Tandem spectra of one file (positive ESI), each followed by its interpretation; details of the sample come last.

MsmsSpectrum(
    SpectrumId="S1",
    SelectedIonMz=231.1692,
    ms2={83.0479: (7, "C5H7O+"), 85.0639: (8, "C5H9O+"), 86.0955: (100, "C5H12N+"), 87.0977: 20, 97.0272: (6, "C5H5O2+"), 100.0697: 8, 117.0722: 6, 128.1090: 11, 132.0972: 6, 133.0838: 9, 143.9422: 7, 146.0694: 5, 148.9816: 6, 153.9595: 7, 154.0579: 6, 168.1392: 6, 178.9158: 9, 179.1043: 8, 189.0331: 6, 196.0949: 6, 207.0257: 6, 209.0509: 7, 213.9375: 8, 214.1461: 7, 216.1236: 10, 218.0725: 11, 224.9223: 7, 231.1693: (99, "C11H23N2O3+ (precursor)")}
)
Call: Tentative composition C11H23N2O3+. Confidence 0.79. RT 44 s.

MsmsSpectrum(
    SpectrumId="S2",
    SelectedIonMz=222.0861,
    ms2={89.0556: 3, 97.0256: 3, 100.9892: 4, 105.0309: 3, 124.1081: 3, 134.0594: (74, "C8H8NO+"), 135.0614: 5, 144.0444: (3, "C9H6NO+"), 154.9791: 4, 156.0807: 3, 163.0114: 3, 168.0614: 3, 177.0388: 6, 179.0806: (3, "C9H11N2O2+"), 186.0877: 3, 193.0457: 3, 199.0674: 4, 200.0032: 3, 202.0128: 4, 203.0750: 3, 204.0765: (34, "C10H10N3O2+"), 204.1824: 2, 205.1307: 3, 205.9822: 3, 206.0354: 2, 209.2514: 4, 211.0840: 4, 222.0858: (100, "C10H12N3O3+ (precursor)")}
)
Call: Tentative composition C10H12N3O3+. This spectrum alone may not be enough to confirm it. Confidence 0.73. RT 46 s.

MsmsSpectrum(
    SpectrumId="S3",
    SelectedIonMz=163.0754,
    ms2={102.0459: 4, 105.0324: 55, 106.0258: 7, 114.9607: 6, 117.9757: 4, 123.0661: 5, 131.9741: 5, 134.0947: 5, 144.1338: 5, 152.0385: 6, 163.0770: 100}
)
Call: Ranked ion formulas (unconfirmed): C10H11O2+, score 0.84. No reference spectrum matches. RT 39 s.

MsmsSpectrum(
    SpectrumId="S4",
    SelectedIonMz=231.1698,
    ms2={86.0651: 4, 86.0951: (100, "C5H12N+"), 105.0319: 4, 109.0318: 5, 116.0752: 5, 117.0699: (10, "C9H9+"), 118.0860: (8, "C5H12NO2+"), 129.1009: (4, "C6H13N2O+"), 132.0984: 5, 133.0121: 7, 142.0042: 4, 147.1090: 8, 157.0140: 6, 160.1061: 5, 165.0089: 4, 168.0607: 4, 179.0015: 7, 181.9749: 5, 184.0892: 6, 185.1694: 6, 197.1180: 6, 209.0573: 4, 213.1679: 5, 215.1210: 5, 220.0710: 7, 222.1465: 5, 229.1552: 5, 231.1679: (61, "C11H23N2O3+ (precursor)")}
)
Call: Likely formula C11H22N2O3 ([M+H]+, ion C11H23N2O3+). Confidence 0.80. RT 45 s.

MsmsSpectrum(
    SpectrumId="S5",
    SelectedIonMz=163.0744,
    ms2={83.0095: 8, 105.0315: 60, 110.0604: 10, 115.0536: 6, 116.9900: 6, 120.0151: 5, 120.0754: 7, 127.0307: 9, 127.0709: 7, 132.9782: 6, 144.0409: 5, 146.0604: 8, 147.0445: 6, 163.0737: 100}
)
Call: Ion formula C10H11O2+; adduct and structure open. This scan alone may not settle the call. RT 32 s.

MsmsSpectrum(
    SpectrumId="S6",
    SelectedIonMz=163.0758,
    ms2={105.0054: 9, 105.0321: (100, "C7H5O+"), 106.0324: 8, 106.0489: 6, 106.8830: 6, 106.9900: 9, 120.0866: 13, 139.0487: 5, 163.0749: (74, "C10H11O2+ (precursor)")}
)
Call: Ion formula C10H11O2+; adduct and structure open. This scan alone may not settle the call. Confidence 0.93. RT 36 s.
Structure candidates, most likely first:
Benzoylacetone, CC(=O)CC(=O)c1ccccc1 as [M+H]+ (23%)
Allyl benzoate, C=CCOC(=O)c1ccccc1 as [M+H]+ (15%)
3-hydroxypropyl benzoate, O=C(OCCCO)c1ccccc1 as [M+H-H2O]+ (3%)
other (59%)

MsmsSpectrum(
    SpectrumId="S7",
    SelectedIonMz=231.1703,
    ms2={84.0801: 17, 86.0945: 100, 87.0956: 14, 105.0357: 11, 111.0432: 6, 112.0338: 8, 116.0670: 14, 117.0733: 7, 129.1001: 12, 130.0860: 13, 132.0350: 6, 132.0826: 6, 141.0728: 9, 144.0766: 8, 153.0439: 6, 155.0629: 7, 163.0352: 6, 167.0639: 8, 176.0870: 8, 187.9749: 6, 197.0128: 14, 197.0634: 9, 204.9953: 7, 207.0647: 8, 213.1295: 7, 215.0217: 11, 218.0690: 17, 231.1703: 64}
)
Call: Tentative composition C11H23N2O3+. Some main peaks are unassigned, so the spectrum may be mixed. RT 43 s.

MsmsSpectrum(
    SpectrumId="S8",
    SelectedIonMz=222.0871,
    ms2={79.0215: 3, 85.0286: 2, 99.0434: 2, 101.0602: (3, "C5H9O2+"), 111.0583: 5, 118.0631: 3, 130.1091: 4, 133.9928: 3, 134.0587: (74, "C8H8NO+"), 135.0616: 3, 151.0238: 2, 152.0663: 3, 158.0601: 4, 158.1021: 3, 160.9892: 3, 162.0523: 3, 167.0491: 4, 181.0331: 2, 186.0185: 4, 189.1281: 3, 203.1128: 3, 204.0245: 3, 204.0729: 28, 205.0757: 3, 207.0679: 2, 207.1152: 2, 213.0673: 4, 222.0856: (100, "C10H12N3O3+ (precursor)")}
)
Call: Tentative composition C10H12N3O3+. This spectrum alone may not be enough to confirm it. Confidence 0.83. RT 45 s.

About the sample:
Sample origin: Homo sapiens
Mass spectrometer: maXis
Sample: material: feces
Study: Danone fermentation study
Tags: fecal, fermentation, fermented foods
